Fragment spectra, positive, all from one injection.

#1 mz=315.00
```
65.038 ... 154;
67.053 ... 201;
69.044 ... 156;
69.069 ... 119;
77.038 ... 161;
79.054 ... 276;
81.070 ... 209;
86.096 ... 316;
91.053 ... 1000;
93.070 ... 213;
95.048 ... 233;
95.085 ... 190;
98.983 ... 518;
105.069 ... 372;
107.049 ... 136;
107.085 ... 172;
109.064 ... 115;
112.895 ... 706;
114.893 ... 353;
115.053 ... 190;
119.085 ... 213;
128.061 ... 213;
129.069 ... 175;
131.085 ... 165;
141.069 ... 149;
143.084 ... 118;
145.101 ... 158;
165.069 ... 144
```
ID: Likely inorganic or metal-containing ion. A better scan would help confirm this. Retention time: 7.3 min.

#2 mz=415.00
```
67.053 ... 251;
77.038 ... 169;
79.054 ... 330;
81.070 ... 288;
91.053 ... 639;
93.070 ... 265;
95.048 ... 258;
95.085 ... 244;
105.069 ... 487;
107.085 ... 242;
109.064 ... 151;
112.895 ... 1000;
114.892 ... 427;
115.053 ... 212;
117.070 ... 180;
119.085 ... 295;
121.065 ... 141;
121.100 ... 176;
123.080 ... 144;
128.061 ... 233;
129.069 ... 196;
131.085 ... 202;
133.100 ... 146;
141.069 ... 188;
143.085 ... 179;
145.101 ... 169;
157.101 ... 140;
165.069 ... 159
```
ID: Likely inorganic or metal-containing ion. A better scan would help confirm this. Retention time: 7.3 min.

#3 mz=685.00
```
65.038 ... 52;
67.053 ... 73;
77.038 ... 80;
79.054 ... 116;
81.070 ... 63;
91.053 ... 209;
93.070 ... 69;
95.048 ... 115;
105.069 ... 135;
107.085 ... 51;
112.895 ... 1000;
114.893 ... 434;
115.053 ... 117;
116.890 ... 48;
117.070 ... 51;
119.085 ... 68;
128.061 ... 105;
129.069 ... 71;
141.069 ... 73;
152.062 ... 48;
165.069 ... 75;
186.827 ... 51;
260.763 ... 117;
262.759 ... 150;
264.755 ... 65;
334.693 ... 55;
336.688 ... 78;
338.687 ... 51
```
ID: Likely inorganic or metal-containing ion. Retention time: 7.3 min.

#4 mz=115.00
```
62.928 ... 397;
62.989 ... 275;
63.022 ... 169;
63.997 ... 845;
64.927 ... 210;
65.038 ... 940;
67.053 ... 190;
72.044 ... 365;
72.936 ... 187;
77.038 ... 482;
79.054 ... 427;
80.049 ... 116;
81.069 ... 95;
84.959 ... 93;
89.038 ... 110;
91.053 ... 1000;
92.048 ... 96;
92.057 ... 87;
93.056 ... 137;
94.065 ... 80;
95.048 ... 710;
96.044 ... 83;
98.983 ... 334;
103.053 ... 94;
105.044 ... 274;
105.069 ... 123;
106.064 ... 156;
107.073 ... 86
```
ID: Unassigned. Retention time: 7.3 min.

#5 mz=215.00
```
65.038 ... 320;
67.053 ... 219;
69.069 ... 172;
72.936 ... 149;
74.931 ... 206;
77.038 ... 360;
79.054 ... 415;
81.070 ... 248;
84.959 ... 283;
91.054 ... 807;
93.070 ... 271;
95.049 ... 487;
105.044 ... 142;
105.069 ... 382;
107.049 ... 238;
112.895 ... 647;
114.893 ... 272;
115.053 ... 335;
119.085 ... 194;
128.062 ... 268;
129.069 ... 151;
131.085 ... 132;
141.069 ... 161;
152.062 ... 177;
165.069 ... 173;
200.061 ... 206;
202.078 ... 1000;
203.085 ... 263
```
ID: Fragments with one fitting formula: 107.049 C7H7O+, 95.049 C6H7O+, 91.054 C7H7+, 65.038 C5H5+. Retention time: 7.3 min.

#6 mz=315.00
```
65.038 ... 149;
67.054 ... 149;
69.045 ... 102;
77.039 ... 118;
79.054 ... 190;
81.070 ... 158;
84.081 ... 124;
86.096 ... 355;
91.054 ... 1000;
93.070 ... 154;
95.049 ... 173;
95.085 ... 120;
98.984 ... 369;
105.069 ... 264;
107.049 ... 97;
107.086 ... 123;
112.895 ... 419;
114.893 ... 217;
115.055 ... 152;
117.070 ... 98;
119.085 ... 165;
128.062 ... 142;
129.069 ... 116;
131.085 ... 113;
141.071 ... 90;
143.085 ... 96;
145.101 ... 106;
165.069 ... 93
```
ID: Likely inorganic or metal-containing ion. A better scan would help confirm this. Retention time: 7.3 min.

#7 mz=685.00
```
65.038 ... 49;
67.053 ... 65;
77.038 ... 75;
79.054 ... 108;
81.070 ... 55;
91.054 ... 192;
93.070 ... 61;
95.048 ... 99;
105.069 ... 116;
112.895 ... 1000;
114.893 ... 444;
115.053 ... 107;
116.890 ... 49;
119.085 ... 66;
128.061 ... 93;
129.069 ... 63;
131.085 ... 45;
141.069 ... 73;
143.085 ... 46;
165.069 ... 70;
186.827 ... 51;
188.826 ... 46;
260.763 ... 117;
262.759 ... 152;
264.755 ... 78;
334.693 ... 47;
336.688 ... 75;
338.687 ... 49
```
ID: Likely inorganic or metal-containing ion. Retention time: 7.3 min.

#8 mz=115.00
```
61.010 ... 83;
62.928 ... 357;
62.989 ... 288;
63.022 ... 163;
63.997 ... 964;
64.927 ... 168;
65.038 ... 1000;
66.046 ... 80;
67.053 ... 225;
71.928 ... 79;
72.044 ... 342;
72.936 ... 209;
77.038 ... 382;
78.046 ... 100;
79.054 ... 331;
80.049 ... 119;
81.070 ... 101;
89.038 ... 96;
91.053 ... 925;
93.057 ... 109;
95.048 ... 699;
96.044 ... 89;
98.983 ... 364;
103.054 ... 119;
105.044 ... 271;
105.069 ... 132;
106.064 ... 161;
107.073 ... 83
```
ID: Not annotated. Retention time: 7.3 min.

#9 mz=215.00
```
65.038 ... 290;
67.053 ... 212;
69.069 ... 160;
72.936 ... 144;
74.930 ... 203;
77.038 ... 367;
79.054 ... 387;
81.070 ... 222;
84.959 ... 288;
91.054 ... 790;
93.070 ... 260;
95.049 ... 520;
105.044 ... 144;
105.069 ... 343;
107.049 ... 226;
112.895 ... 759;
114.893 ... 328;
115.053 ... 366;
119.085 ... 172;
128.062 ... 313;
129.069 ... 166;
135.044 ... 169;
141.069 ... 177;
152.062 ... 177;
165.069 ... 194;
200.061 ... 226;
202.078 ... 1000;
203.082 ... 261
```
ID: Fragments with one fitting formula: 107.049 C7H7O+, 95.049 C6H7O+, 91.054 C7H7+, 65.038 C5H5+. Retention time: 7.3 min.

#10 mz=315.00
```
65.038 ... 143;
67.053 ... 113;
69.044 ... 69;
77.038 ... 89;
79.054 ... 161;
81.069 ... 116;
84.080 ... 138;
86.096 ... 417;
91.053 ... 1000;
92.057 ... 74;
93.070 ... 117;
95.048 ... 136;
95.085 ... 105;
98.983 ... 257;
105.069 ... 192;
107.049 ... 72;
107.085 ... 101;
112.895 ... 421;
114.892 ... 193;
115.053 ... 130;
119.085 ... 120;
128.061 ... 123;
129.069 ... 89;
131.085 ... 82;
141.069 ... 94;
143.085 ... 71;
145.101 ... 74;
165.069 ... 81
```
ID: Likely inorganic or metal-containing ion. A better scan would help confirm this. Retention time: 7.3 min.

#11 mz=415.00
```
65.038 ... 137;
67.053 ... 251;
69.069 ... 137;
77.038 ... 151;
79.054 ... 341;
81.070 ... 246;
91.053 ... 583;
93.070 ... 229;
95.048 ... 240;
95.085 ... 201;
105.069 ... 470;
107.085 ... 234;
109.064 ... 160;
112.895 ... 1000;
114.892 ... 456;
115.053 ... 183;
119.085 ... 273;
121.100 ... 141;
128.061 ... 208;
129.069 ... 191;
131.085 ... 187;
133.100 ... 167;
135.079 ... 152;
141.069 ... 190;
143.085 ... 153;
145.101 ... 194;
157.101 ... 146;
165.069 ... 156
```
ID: Likely inorganic or metal-containing ion. A better scan would help confirm this. Retention time: 7.3 min.

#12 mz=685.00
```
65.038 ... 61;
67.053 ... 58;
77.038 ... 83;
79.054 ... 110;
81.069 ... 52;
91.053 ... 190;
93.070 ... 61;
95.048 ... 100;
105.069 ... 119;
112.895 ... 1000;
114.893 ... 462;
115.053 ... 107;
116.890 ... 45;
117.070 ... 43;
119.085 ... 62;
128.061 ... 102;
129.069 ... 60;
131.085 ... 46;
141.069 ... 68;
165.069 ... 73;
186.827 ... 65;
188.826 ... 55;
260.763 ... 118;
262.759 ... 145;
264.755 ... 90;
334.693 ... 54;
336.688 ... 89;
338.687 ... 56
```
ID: Likely inorganic or metal-containing ion. Retention time: 7.3 min.

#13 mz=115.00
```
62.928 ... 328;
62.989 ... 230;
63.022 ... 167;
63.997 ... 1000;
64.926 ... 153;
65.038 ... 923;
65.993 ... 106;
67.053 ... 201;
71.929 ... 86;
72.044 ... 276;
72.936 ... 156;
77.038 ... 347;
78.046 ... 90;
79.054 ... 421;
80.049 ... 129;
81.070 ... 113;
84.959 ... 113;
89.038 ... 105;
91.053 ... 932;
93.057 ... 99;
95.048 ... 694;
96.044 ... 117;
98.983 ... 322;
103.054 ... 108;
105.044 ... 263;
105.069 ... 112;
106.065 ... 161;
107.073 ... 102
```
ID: Unassigned. Retention time: 7.4 min.

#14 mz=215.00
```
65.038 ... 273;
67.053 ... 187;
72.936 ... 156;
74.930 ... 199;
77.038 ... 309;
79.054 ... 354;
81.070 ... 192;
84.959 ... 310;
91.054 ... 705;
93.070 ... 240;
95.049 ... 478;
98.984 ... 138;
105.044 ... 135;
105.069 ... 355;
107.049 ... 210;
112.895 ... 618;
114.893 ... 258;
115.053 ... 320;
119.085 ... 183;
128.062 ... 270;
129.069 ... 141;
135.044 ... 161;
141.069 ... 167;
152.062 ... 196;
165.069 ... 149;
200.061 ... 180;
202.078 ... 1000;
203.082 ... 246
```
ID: Fragments with one fitting formula: 107.049 C7H7O+, 95.049 C6H7O+, 91.054 C7H7+, 65.038 C5H5+. Retention time: 7.4 min.

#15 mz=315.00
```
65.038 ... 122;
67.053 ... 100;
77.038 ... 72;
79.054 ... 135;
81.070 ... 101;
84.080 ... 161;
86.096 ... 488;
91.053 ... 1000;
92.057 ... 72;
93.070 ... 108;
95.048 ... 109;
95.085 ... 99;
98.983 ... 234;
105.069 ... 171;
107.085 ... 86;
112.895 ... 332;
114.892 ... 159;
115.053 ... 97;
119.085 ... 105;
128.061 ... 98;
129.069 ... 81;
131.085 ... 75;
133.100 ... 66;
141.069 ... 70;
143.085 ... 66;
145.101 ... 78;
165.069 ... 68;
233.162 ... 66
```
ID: Likely inorganic or metal-containing ion. A better scan would help confirm this. Retention time: 7.4 min.

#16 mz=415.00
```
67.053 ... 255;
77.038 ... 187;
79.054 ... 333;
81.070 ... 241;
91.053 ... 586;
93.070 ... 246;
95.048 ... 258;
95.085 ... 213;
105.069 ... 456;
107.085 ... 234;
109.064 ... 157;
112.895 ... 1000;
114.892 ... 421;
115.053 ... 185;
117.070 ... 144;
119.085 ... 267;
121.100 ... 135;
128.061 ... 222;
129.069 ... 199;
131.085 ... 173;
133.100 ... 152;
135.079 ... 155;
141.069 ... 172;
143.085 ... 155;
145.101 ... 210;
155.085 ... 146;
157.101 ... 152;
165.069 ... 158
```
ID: Likely inorganic or metal-containing ion. A better scan would help confirm this. Retention time: 7.4 min.

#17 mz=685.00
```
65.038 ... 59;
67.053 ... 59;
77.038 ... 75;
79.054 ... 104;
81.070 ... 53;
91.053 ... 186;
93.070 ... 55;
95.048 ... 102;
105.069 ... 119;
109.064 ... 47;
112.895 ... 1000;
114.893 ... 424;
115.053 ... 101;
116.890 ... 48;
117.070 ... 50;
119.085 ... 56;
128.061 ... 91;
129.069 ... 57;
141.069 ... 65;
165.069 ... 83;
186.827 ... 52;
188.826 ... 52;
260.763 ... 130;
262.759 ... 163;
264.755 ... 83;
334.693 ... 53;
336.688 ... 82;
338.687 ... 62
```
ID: Likely inorganic or metal-containing ion. Retention time: 7.4 min.

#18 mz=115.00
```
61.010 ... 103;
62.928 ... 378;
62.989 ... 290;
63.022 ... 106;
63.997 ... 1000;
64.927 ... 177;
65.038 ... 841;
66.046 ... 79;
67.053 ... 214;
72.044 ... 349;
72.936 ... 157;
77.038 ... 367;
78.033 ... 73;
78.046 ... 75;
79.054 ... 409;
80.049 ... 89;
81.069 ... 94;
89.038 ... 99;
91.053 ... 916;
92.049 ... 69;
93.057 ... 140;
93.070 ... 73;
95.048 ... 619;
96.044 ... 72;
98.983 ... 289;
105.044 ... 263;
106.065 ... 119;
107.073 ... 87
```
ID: No annotation. Retention time: 7.4 min.

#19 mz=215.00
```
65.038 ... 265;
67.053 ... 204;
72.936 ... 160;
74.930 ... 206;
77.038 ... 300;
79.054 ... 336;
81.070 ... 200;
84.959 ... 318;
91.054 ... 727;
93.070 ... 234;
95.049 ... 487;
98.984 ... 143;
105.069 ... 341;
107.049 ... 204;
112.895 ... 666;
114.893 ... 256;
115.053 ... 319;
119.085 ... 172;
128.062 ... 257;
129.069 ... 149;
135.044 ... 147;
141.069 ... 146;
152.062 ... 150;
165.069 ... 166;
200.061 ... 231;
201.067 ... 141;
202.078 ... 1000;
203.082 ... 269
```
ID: Fragments with one fitting formula: 107.049 C7H7O+, 95.049 C6H7O+, 91.054 C7H7+, 65.038 C5H5+. Retention time: 7.4 min.

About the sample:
Species named by the depositors: Water
Run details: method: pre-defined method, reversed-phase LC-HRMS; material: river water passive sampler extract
